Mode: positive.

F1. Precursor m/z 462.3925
{"peaks": [[57.071, 13, "C4H9+"], [59.061, 100], [71.086, 14, "C5H11+"], [85.102, 26, "C6H13+"], [88.113, 53, "C5H14N+"], [91.930, 28], [102.128, 40, "C6H16N+"], [154.087, 13, "C8H12NO2+"], [444.385, 80, "C29H50NO2+"], [462.392, 42, "precursor"]]}
What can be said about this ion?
Best ion formula, uncertain: C29H52NO3+. A better scan would help confirm this. Estimated probability 0.88. Eluted at 547 s.

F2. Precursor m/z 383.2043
{"peaks": [[59.050, 2, "C3H7O+"], [59.061, 8], [81.071, 13, "C6H9+"], [87.045, 2, "C4H7O2+"], [91.931, 10], [95.086, 3, "C7H11+"], [103.076, 14, "C5H11O2+ (*C(=O)OCCCC)"], [109.102, 2, "C8H13+"], [327.144, 3, "C14H24NaO7+"], [383.204, 100, "precursor"]]}
Identity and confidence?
Likely Tributyl citrate, CCCCOC(=O)CC(O)(CC(=O)OCCCC)C(=O)OCCCC (C18H32O7, [M+Na]+). Likely class: Carboxylic acids and derivatives. Another ion of the same compound would help confirm this. Estimated probability 0.77. Eluted at 526 s.

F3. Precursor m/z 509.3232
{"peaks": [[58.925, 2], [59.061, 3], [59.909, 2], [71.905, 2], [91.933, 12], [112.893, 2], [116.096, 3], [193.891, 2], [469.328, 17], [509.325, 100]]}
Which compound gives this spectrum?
Composition C27H50KO6+; not identified further. Another ion of the same compound would help confirm this. Eluted at 509 s.

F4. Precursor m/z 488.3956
{"peaks": [[57.071, 47, "C4H9+"], [67.055, 5, "C5H7+"], [109.102, 9, "C8H13+"], [127.112, 41, "C8H15O+"], [327.253, 100, "C19H35O4+"], [328.258, 7]]}
What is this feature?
Best ion formula, uncertain: C27H54NO6+. Eluted at 530 s.

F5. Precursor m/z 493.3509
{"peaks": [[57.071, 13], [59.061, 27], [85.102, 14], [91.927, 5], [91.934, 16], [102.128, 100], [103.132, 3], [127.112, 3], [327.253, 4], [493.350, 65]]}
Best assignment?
Composition C27H50NaO6+; not identified further. Much of the strong signal is not assigned to this ion. Eluted at 532 s.

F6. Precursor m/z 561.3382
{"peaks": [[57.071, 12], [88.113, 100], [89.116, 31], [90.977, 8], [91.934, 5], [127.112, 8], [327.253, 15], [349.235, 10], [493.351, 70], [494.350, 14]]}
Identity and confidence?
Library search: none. No confident formula. Small ions: 88.113 C5H14N+, 57.071 C4H9+. Eluted at 509 s.

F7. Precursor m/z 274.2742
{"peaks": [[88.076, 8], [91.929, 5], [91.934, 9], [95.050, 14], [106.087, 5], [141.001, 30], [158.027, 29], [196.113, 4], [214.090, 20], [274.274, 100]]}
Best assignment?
Composition C16H36NO2+; not identified further. Eluted at 526 s.

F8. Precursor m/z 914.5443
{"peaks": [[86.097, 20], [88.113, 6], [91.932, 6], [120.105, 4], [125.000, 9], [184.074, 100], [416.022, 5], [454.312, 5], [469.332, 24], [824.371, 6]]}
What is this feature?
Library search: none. No confident formula. Small ions: 88.113 C5H14N+, 86.097 C5H12N+. Eluted at 558 s.

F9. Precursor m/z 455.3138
{"peaks": [[57.071, 4], [71.086, 9, "C5H11+"], [85.102, 4], [88.113, 3], [91.932, 7], [301.141, 9, "C16H22NaO4+"], [302.145, 3], [413.266, 100, "C24H38NaO4+"], [414.269, 62], [455.314, 21, "precursor"]]}
Identity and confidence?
Best ion formula, uncertain: C27H44NaO4+. Estimated probability 0.58. Eluted at 556 s.
Chance of each structure for C27H44O4 [M+Na]+: 1-O-hexadecyl 2-O-propan-2-yl benzene-1,2-dicarboxylate, CCCCCCCCCCCCCCCCOC(=O)c1ccccc1C(=O)OC(C)C 29%; something else 71%

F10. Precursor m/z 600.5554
{"peaks": [[70.058, 6], [70.066, 6, "C4H8N+"], [73.029, 11, "C3H5O2+"], [88.113, 7, "C5H14N+"], [91.928, 13], [91.934, 15], [221.144, 7], [300.290, 42, "C18H38NO2+"], [490.830, 7], [600.554, 100, "precursor"]]}
Identity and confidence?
Best ion formula, uncertain: C36H74NO5+. A better scan would help confirm this. Estimated probability 0.80. Eluted at 569 s.

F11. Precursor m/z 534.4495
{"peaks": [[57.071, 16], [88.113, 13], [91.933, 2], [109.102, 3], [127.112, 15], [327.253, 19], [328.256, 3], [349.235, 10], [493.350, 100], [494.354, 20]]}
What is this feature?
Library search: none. No confident formula. Small ions: 88.113 C5H14N+, 57.071 C4H9+. Eluted at 512 s.

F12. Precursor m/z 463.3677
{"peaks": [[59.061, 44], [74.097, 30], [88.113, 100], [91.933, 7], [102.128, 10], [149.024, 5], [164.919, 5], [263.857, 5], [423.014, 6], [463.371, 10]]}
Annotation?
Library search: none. Tentative formulas, best first: C31H47N2O+ (61% of fragment height). Top candidate: [M+H]+ of C31H46N2O. Under C31H47N2O+: peaks explained: 102.128 C6H16N+, 88.113 C5H14N+, 74.097 C4H12N+, 59.061 C2H7N2+. Eluted at 536 s.

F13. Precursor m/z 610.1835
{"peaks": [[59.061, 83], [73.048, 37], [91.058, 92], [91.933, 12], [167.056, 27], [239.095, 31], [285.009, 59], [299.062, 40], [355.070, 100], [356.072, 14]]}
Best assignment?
Likely siloxane background ion. Estimated probability 0.95. Eluted at 564 s.

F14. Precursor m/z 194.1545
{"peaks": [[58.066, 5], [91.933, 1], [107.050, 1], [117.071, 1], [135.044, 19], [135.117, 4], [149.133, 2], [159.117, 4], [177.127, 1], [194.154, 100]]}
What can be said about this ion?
Ion C12H20NO+, likely [M+H]+ of C12H19NO; structure open. Eluted at 537 s.

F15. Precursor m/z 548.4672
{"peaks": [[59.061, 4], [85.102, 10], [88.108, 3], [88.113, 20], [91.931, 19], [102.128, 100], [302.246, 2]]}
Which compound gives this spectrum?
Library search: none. Tentative formulas, best first: C34H62NO4+ (60% of fragment height). Small ions: 102.128 C6H16N+, 88.113 C5H14N+, 85.102 C6H13+. Eluted at 565 s.

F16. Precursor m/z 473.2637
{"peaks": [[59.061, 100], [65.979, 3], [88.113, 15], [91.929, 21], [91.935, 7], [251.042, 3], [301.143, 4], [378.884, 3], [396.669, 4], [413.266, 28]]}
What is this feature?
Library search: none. Tentative formulas, best first: C26H37N2O6+ (61% of fragment height). Small ions: 88.113 C5H14N+, 59.061 C2H7N2+. Eluted at 522 s.

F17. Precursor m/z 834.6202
{"peaks": [[86.097, 20, "C5H12N+"], [91.058, 3], [91.931, 22], [104.108, 3], [125.000, 5, "C2H6O4P+"], [130.045, 3], [147.028, 3], [152.030, 3], [184.074, 100, "C5H15NO4P+"], [725.546, 3]]}
What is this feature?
Best ion formula, uncertain: C45H89NO10P+. Likely class: Glycerophospholipids. Estimated probability 0.88. Eluted at 537 s.

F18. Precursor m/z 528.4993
{"peaks": [[57.071, 81, "C4H9+"], [59.061, 80], [71.086, 100, "C5H11+"], [85.102, 66, "C6H13+"], [101.060, 37, "C5H9O2+"], [111.044, 36, "C6H7O2+"], [129.055, 40, "C6H9O3+"], [147.065, 34, "C6H11O4+"], [311.258, 45], [511.471, 23, "C32H63O4+"]]}
Best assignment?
Ion C32H66NO4+, likely [M+NH4]+ of C32H62O4; structure open. Likely class: Fatty Acyls. Estimated probability 0.89. Eluted at 526 s.
Chance of each structure for C32H62O4 [M+NH4]+: bis(11-methyldodecyl) hexanedioate, CC(C)CCCCCCCCCCOC(=O)CCCCC(=O)OCCCCCCCCCCC(C)C 16%; ditridecyl hexanedioate, CCCCCCCCCCCCCOC(=O)CCCCC(=O)OCCCCCCCCCCCCC 12%; something else 72%

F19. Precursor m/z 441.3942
{"peaks": [[57.071, 27, "C4H9+"], [59.061, 100], [71.086, 44, "C5H11+"], [85.102, 8, "C6H13+"], [91.930, 9], [101.060, 38, "C5H9O2+"], [111.045, 32, "C6H7O2+"], [129.055, 47, "C6H9O3+"], [147.065, 27, "C6H11O4+"], [241.179, 10, "C14H25O3+"]]}
What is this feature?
Ion C27H53O4+, likely [M+H]+ of C27H52O4; structure open. Likely class: Fatty Acyls. Estimated probability 0.89. Eluted at 509 s.
Chance of each structure for C27H52O4 [M+H]+: CCCCCCCCCCCCCOC(=O)CCCCC(=O)OCCCCCCCC (in silico) 14%; something else 86%

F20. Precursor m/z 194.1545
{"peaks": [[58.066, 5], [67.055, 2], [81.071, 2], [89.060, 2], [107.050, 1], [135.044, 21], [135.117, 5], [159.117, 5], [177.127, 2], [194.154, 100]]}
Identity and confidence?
Ion C12H20NO+, likely [M+H]+ of C12H19NO; structure open. Eluted at 557 s.

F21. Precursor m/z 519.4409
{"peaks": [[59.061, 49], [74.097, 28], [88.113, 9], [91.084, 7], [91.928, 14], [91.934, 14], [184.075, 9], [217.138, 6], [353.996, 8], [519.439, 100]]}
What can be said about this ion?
Composition C31H60NaO4+; not identified further. Another ion of the same compound would help confirm this. Much of the strong signal is not assigned to this ion. Eluted at 533 s.

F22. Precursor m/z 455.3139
{"peaks": [[59.061, 5], [71.087, 4, "C5H11+"], [85.102, 4, "C6H13+"], [91.929, 4], [91.935, 4], [101.060, 4], [301.142, 10, "C16H22NaO4+"], [413.266, 100, "C24H38NaO4+"], [414.270, 72], [455.311, 31, "precursor"]]}
What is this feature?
Best ion formula, uncertain: C27H44NaO4+. Estimated probability 0.58. Eluted at 532 s.
Chance of each structure for C27H44O4 [M+Na]+: 1-O-hexadecyl 2-O-propan-2-yl benzene-1,2-dicarboxylate, CCCCCCCCCCCCCCCCOC(=O)c1ccccc1C(=O)OC(C)C 29%; something else 71%

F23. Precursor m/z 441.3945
{"peaks": [[57.071, 39, "C4H9+"], [59.061, 100], [71.086, 52, "C5H11+"], [85.102, 15, "C6H13+"], [91.929, 34], [91.935, 29], [101.060, 44, "C5H9O2+"], [111.045, 41, "C6H7O2+"], [129.056, 40, "C6H9O3+"], [147.066, 29, "C6H11O4+"]]}
Which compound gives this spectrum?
Ion C27H53O4+, likely [M+H]+ of C27H52O4; structure open. Estimated probability 0.89. Eluted at 538 s.
Chance of each structure for C27H52O4 [M+H]+: CCCCCCCCCCCCCOC(=O)CCCCC(=O)OCCCCCCCC (in silico) 14%; something else 86%

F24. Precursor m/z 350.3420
{"peaks": [[59.061, 21], [69.071, 7, "C5H9+"], [80.949, 6], [86.097, 31, "C5H12N+"], [90.977, 6], [112.076, 9, "C6H10NO+"], [164.922, 6], [168.138, 5, "C10H18NO+"], [200.934, 5], [350.341, 100, "precursor"]]}
Annotation?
Ion C23H44NO+, likely [M+H]+ of C23H43NO; structure open. A better scan would help confirm this. Estimated probability 0.83. Eluted at 545 s.

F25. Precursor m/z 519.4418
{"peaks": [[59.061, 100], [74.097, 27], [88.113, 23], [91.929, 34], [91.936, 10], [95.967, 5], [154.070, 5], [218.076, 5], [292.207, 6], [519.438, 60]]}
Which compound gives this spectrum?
Composition C31H60NaO4+; not identified further. Another ion of the same compound would help confirm this. Much of the strong signal is not assigned to this ion. Eluted at 555 s.

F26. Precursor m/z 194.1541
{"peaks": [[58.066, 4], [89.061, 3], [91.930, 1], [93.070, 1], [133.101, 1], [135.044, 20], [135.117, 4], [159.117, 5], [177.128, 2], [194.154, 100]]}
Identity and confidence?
Ion C12H20NO+, likely [M+H]+ of C12H19NO; structure open. Eluted at 508 s.

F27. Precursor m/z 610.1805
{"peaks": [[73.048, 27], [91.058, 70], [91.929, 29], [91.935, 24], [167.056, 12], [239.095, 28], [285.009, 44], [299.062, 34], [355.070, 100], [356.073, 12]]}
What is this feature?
Likely siloxane background ion. Estimated probability 0.95. Eluted at 511 s.

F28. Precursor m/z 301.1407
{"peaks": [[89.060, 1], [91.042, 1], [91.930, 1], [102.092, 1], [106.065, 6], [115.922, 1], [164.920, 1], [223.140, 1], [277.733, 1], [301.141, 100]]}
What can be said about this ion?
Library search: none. No confident formula. Small ions: 106.065 C7H8N+, 89.060 C4H9O2+. Eluted at 554 s.

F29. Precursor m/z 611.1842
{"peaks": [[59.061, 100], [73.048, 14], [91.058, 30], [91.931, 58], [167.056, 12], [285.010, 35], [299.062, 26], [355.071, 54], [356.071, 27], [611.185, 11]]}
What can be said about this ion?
Likely siloxane background ion. Estimated probability 0.95. Eluted at 560 s.

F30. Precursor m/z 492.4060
{"peaks": [[57.071, 3], [59.061, 17], [85.102, 12, "C6H13+"], [88.113, 3], [91.929, 2], [91.934, 3], [102.128, 100]]}
Best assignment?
Best ion formula, uncertain: C30H54NO4+. Estimated probability 0.81. Eluted at 550 s.

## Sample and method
Organism: Homo sapiens
Instrument: Q-Exactive
Preparation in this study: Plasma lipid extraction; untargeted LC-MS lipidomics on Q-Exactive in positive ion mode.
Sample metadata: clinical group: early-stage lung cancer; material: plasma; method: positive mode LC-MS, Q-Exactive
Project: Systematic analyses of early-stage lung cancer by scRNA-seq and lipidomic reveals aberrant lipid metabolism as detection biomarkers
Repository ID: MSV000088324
